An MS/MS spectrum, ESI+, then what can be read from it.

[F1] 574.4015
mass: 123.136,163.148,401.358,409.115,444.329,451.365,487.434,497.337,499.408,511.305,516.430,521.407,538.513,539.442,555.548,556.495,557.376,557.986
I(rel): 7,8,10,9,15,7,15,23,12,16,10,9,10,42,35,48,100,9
Losses from the precursor: NH3 to 557.376. Low-mass fragments fit 163.148 C12H19+. tR 353 s.

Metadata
Sample origin: Homo sapiens
Instrument: LTQ Orbitrap Velos
Study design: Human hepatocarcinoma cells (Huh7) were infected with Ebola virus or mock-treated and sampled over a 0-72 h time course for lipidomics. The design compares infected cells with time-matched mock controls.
Extract: chloroform/methanol lipid phase (MPLEx)
Material: hepatocarcinoma cell line cells
Treatment: Ebola virus infection
Method: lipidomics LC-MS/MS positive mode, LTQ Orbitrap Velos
Time: 8 h
Title: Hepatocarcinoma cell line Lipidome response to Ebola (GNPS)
Tags: omics, lipidomics, Ebola
Repository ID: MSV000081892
